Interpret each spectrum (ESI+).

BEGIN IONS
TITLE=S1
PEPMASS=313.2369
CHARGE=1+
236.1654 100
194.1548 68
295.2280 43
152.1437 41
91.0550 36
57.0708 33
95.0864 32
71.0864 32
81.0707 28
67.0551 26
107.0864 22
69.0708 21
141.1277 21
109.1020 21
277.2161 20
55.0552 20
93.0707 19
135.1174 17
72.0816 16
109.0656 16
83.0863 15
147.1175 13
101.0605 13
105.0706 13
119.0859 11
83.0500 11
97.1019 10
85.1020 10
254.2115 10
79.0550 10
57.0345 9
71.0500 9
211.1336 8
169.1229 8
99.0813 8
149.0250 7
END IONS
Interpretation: Ion formula C18H33O4+; adduct and structure open. Estimated probability 0.99. Retention 163 s.
Peak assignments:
- 55.0552: C4H7+
- 57.0345: C3H5O+
- 57.0708: C4H9+
- 67.0551: C5H7+
- 69.0708: C5H9+
- 71.0500: C4H7O+
- 71.0864: C5H11+
- 79.0550: C6H7+
- 81.0707: C6H9+
- 83.0500: C5H7O+
- 83.0863: C6H11+
- 85.1020: C6H13+
- 91.0550: C7H7+
- 93.0707: C7H9+
- 95.0864: C7H11+
- 97.1019: C7H13+
- 99.0813: C6H11O+
- 101.0605: C5H9O2+
- 105.0706: C8H9+
- 107.0864: C8H11+
- 109.0656: C7H9O+
- 109.1020: C8H13+
- 119.0859: C9H11+ (C9H22O4 lost)
- 135.1174: C10H15+ (C8H18O4 lost)
- 141.1277: C9H17O+ (C9H16O3 lost)
- 147.1175: C11H15+ (C7H18O4 lost)
- 169.1229: C10H17O2+ (C8H16O2 lost)
- 211.1336: C12H19O3+ (C6H14O lost)
- 295.2280: C18H31O3+ (H2O lost)

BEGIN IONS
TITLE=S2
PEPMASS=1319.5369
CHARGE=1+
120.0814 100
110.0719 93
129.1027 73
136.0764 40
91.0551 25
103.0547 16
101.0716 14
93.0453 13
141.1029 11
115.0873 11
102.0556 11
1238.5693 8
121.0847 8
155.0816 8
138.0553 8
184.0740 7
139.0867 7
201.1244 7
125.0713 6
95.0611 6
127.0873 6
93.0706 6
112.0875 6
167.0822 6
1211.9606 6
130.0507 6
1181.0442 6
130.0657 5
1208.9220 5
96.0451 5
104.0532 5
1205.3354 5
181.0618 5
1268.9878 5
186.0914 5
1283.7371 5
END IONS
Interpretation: Small ions: 141.1029 C7H13N2O+, 136.0764 C8H10NO+, 130.0657 C9H8N+, 130.0507 C5H8NO3+, 127.0873 C6H11N2O+, 120.0814 C8H10N+, 115.0873 C5H11N2O+, 112.0875 C5H10N3+, 110.0719 C5H8N3+, 103.0547 C8H7+, 102.0556 C4H8NO2+, 101.0716 C4H9N2O+, 96.0451 C5H6NO+, 95.0611 C5H7N2+, 93.0706 C7H9+, 93.0453 C5H5N2+, 91.0551 C7H7+. Commonly read as 136.0764 (tyrosine immonium), 120.0814 (phenylalanine immonium), 110.0719 (histidine immonium), though other structures fit. Retention 164 s.

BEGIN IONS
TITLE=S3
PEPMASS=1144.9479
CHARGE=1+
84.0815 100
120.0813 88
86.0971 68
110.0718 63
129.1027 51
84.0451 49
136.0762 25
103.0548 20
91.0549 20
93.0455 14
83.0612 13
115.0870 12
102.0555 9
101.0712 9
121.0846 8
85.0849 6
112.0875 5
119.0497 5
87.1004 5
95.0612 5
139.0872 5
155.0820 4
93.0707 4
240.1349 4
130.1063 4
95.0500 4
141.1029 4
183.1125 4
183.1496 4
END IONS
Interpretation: Small ions: 120.0813 C8H10N+, 115.0870 C5H11N2O+, 112.0875 C5H10N3+, 110.0718 C5H8N3+, 103.0548 C8H7+, 102.0555 C4H8NO2+, 101.0712 C4H9N2O+, 93.0455 C5H5N2+, 91.0549 C7H7+, 86.0971 C5H12N+, 84.0815 C5H10N+, 84.0451 C4H6NO+, 83.0612 C4H7N2+. Commonly read as 120.0813 (phenylalanine immonium), 110.0718 (histidine immonium), 91.0549 (benzyl or tropylium), though other structures fit. Retention 361 s.

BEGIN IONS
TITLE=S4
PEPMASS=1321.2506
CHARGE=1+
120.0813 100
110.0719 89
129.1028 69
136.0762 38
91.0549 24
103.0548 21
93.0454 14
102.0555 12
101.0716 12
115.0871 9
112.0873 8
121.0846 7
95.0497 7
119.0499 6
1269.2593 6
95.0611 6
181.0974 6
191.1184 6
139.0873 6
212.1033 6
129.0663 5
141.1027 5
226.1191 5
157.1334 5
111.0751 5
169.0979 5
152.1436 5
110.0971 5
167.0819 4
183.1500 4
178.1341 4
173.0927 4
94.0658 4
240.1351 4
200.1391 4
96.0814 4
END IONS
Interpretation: Small ions: 139.0873 C7H11N2O+, 129.0663 C5H9N2O2+, 120.0813 C8H10N+, 115.0871 C5H11N2O+, 112.0873 C5H10N3+, 110.0719 C5H8N3+, 103.0548 C8H7+, 102.0555 C4H8NO2+, 101.0716 C4H9N2O+, 95.0611 C5H7N2+, 95.0497 C6H7O+, 93.0454 C5H5N2+, 91.0549 C7H7+. Commonly read as 120.0813 (phenylalanine immonium), 110.0719 (histidine immonium), 91.0549 (benzyl or tropylium), though other structures fit. Retention 362 s.

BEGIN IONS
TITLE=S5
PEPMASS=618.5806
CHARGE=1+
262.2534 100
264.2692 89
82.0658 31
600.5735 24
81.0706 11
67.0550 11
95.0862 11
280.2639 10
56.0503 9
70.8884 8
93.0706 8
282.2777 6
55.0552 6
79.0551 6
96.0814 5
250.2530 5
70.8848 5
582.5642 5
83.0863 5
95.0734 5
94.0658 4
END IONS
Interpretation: Likely formula C40H75NO3 ([M+H]+, ion C40H76NO3+). Estimated probability 0.89. Retention 267 s.
Peak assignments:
- 55.0552: C4H7+
- 56.0503: C3H6N+
- 67.0550: C5H7+
- 79.0551: C6H7+
- 81.0706: C6H9+
- 82.0658: C5H8N+
- 83.0863: C6H11+
- 93.0706: C7H9+
- 94.0658: C6H8N+
- 95.0862: C7H11+
- 96.0814: C6H10N+
- 262.2534: C18H32N+
- 264.2692: C18H34N+
- 280.2639: C18H34NO+
- 582.5642: C40H72NO+ (2 H2O lost)
- 600.5735: C40H74NO2+ (H2O lost)

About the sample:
Species: Mus musculus
Mass spectrometer: Q Exactive Plus
Preparation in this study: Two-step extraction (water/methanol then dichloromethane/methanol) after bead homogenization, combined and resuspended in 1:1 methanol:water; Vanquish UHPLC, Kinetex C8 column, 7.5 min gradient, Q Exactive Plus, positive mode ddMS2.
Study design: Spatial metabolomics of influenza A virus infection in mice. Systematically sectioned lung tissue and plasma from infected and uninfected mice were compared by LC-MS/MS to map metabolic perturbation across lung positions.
Material: lung tissue
Latitude and longitude as deposited: 35.19 N, 97.44 W
Method: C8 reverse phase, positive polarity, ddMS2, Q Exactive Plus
Treatment: uninfected control
Health: healthy
Extract: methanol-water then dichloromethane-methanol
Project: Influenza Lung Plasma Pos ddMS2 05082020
